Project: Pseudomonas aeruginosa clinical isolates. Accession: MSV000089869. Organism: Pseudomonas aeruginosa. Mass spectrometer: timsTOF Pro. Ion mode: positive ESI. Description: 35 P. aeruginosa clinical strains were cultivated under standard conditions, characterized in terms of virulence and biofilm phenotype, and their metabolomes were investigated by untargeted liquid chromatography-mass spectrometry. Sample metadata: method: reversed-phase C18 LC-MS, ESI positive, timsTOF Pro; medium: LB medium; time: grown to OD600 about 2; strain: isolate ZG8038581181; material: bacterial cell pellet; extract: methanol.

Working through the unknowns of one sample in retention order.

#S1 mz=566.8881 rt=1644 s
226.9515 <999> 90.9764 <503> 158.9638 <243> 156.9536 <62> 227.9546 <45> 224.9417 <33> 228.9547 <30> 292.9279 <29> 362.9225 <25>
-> Likely inorganic or metal-containing ion. Confidence 0.80.

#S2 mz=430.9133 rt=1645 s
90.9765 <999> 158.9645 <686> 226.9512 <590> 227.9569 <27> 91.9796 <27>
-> Likely salt cluster ion: C6H6O12Na7+. Confidence 0.84.

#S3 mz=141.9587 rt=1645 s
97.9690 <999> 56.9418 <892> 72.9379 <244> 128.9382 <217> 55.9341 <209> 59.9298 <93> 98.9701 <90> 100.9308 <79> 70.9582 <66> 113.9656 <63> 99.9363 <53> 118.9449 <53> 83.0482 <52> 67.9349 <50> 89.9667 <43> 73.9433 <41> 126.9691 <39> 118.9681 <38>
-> Likely inorganic or metal-containing ion. Confidence 0.80.

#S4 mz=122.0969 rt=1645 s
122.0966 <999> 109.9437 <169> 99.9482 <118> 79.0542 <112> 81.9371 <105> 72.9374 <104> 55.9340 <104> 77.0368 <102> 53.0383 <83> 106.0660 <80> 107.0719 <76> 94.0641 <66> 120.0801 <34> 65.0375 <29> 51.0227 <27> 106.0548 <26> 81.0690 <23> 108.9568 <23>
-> Likely formula C8H11N ([M+H]+, ion C8H12N+).

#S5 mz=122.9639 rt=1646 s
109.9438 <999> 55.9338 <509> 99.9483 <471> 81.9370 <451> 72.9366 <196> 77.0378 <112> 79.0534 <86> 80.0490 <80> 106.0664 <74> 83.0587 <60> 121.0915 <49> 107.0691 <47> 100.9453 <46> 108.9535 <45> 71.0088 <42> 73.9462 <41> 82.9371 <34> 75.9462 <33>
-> Likely inorganic or metal-containing ion. Confidence 0.80.

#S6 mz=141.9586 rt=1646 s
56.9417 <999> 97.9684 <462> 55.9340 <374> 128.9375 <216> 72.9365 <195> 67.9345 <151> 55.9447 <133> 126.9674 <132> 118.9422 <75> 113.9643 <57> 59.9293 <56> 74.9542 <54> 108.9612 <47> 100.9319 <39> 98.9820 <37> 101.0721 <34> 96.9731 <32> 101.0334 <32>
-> Likely inorganic or metal-containing ion. Confidence 0.80.

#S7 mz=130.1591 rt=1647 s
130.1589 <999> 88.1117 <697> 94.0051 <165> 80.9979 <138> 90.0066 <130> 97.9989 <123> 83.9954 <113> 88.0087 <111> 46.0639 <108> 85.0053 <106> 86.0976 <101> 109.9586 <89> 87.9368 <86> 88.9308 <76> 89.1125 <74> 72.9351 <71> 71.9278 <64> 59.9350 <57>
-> The ion is C8H20N+.

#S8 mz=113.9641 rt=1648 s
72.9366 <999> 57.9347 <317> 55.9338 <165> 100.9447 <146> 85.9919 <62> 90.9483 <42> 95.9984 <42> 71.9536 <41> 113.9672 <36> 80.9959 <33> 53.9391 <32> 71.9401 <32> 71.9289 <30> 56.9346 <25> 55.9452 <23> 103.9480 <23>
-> Likely inorganic or metal-containing ion. Confidence 0.80.

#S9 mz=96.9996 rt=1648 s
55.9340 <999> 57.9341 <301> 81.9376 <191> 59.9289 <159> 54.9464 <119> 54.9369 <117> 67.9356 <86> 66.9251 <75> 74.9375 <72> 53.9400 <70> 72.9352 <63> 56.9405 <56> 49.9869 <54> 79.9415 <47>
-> Likely inorganic or metal-containing ion. Confidence 0.80.

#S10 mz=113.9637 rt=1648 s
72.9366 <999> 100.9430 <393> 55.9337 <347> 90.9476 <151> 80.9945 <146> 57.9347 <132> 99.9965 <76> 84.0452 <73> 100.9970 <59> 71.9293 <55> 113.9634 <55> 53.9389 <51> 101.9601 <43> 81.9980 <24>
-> Likely inorganic or metal-containing ion. Confidence 0.80.

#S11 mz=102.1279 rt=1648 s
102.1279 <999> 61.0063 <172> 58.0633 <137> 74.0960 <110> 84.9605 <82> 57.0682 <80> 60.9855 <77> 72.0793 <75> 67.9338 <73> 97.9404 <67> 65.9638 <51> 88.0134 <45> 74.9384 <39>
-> Likely formula C6H15N ([M+H]+, ion C6H16N+).

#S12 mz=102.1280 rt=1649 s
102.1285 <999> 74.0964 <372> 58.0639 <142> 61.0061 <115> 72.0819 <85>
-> Likely formula C6H15N ([M+H]+, ion C6H16N+). Class: Organonitrogen compounds. A better scan would help confirm this. Confidence 0.92.
Ranked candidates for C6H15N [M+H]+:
Triethylamine, CCN(CC)CC (39%)
hexylamine, CCCCCCN (14%)
2-hexanamine, CCCCC(C)N (7%)
not listed (40%)

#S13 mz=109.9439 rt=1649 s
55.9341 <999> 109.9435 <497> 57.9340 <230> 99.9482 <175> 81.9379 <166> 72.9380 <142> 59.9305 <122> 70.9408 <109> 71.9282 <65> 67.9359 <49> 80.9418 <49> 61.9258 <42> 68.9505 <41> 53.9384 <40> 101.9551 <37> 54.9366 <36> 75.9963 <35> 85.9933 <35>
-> Likely inorganic or metal-containing ion. Confidence 0.80.

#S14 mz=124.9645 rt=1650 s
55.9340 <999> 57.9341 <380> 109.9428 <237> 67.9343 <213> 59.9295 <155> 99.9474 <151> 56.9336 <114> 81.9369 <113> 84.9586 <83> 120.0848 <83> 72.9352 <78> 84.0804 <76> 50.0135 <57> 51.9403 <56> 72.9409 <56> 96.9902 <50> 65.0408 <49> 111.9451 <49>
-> Likely inorganic or metal-containing ion. Confidence 0.65.

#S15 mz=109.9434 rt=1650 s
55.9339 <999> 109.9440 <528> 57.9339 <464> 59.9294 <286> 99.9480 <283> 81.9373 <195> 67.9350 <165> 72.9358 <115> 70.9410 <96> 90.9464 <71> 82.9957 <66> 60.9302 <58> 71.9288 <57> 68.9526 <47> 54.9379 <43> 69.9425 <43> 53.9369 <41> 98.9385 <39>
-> Likely inorganic or metal-containing ion. Confidence 0.80.
